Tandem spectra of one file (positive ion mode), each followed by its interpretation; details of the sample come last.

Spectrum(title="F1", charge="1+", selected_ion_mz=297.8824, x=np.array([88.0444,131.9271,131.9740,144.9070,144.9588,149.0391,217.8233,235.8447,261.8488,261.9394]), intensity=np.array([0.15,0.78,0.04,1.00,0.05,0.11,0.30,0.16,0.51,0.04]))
Reads as inorganic or metal-containing ion. Confidence 0.65. It comes off at 31 s.

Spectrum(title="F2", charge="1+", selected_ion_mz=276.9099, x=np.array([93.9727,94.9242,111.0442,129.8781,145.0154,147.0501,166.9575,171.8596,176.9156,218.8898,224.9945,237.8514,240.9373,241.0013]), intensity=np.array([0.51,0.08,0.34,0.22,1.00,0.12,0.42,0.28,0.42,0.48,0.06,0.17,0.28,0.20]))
Reads as inorganic or metal-containing ion. Confidence 0.65. It comes off at 31 s.

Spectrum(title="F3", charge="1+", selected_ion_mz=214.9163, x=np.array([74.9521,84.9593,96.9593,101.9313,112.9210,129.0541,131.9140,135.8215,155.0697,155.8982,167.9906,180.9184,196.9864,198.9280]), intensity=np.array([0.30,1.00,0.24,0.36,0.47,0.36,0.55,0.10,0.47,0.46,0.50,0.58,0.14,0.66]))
Reads as inorganic or metal-containing ion. Confidence 0.65. It comes off at 32 s.

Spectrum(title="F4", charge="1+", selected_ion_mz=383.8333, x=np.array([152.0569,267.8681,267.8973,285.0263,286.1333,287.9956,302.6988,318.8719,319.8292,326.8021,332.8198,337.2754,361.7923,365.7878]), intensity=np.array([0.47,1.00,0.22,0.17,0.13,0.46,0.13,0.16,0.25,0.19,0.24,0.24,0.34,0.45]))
Reads as inorganic or metal-containing ion. Confidence 0.65. It comes off at 34 s.

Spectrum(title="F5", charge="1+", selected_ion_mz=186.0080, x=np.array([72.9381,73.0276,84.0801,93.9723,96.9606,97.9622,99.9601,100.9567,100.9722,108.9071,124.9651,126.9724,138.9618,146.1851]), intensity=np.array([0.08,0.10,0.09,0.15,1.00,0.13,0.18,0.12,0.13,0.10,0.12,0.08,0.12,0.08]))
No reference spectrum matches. No confident formula. It comes off at 48 s.

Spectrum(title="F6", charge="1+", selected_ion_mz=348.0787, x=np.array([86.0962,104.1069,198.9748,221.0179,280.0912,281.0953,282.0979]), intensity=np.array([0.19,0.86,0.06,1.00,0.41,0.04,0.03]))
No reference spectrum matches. No confident formula. It comes off at 61 s.

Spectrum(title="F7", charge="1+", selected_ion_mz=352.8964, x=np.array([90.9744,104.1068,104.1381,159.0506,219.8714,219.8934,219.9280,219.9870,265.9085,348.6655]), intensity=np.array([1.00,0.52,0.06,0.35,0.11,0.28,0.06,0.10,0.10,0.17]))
Reads as inorganic or metal-containing ion. Confidence 0.65. It comes off at 62 s.

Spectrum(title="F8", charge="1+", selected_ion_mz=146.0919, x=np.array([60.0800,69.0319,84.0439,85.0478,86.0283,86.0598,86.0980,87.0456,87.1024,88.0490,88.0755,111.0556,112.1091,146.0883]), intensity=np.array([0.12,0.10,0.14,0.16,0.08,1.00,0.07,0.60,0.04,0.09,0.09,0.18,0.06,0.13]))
[M+H]+ of C5H11N3O2; best candidate, uncertain: 4-guanidinobutanoic acid, NC(N)=NCCCC(=O)O. Likely class: Carboxylic acids and derivatives. Confidence 0.56. It comes off at 83 s.
Possible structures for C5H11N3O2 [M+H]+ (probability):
- 0.56 4-guanidinobutanoic acid, NC(N)=NCCCC(=O)O
- 0.09 4-(hydrazinylmethylideneamino)butanoic acid, NN=CNCCCC(=O)O
- 0.35 something else
Fragment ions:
- 60.0800 = C3H10N+ (loss of C2H2N2O2)
- 84.0439 = C4H6NO+ (loss of CH6N2O)
- 86.0598 = C4H8NO+ (loss of CH4N2O)
- 88.0755 = C4H10NO+ (loss of CH2N2O)
- 111.0556 = C5H7N2O+ (loss of H2O + NH3)

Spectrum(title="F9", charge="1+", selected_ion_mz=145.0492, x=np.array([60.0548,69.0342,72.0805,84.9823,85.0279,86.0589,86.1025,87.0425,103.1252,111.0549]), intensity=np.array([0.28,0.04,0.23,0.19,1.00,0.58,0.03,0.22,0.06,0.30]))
The ion is C6H9O4+. Much of the strong signal is not assigned to this ion. It comes off at 91 s.

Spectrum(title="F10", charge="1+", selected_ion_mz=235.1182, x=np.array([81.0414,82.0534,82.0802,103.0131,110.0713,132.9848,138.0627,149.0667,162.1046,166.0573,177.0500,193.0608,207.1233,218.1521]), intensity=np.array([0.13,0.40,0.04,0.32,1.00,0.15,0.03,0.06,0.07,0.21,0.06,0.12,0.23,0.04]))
C11H14N4O2, seen as [M+H]+; assigned to Cyclo(his-pro), O=C1C(Cc2cnc[nH]2)N=C(O)C2CCCN12. It comes off at 102 s.

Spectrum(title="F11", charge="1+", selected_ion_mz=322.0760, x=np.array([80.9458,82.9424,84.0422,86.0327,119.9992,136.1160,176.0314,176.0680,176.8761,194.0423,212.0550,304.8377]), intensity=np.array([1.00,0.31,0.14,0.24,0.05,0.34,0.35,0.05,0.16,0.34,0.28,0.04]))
Ion formula probably C11H16NO10+. This scan alone may not settle the call. Much of the strong signal is not assigned to this ion. It comes off at 113 s.

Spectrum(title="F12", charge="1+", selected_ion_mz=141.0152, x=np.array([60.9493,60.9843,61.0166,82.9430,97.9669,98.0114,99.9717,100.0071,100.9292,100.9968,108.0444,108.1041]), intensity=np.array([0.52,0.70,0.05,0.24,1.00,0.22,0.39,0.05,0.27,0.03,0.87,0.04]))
Reads as inorganic or metal-containing ion. Confidence 0.65. It comes off at 119 s.

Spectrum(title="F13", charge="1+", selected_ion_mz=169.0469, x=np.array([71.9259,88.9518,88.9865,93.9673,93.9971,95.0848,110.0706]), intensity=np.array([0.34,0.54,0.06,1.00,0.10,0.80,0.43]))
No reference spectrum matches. No confident formula. It comes off at 135 s.

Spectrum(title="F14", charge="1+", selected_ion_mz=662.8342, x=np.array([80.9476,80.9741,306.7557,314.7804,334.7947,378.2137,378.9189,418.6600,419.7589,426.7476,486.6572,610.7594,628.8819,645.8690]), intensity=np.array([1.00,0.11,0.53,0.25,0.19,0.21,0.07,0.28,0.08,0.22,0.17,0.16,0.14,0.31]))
Reads as inorganic or metal-containing ion. Confidence 0.65. It comes off at 138 s.

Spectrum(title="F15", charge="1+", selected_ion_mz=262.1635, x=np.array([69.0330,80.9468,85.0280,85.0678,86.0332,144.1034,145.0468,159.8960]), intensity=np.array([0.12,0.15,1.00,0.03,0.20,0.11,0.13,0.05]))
The ion is C12H24NO5+. This scan alone may not settle the call. Confidence 0.92. It comes off at 151 s.
Fragment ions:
- 69.0330 = C4H5O+ (loss of C8H19NO4)
- 85.0280 = C4H5O2+ (loss of C8H19NO3)

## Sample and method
Species: Homo sapiens
MS platform: 6540 Q-TOF LC/MS
Study design: Human MAIT cells from healthy donors were stimulated for 16 h with cytokines (IL-12/IL-18), anti-CD3/CD28 antibodies or both, and compared with unstimulated cells. The study asks how TCR-dependent and TCR-independent stimulation change the intracellular metabolome.
Sample: treatment: anti-CD3/CD28 antibodies; time: 16 h; material: MAIT cells (CD161+ TCR Va7.2+), intracellular extract
Data set: Metabolomics Workbench ST001653 - GNPS Mucosal-Associated-Invariant-T (MAIT) cells stimulated with IL-12/IL-12, anti-CD3/CD28 or both for 16 hours
MassIVE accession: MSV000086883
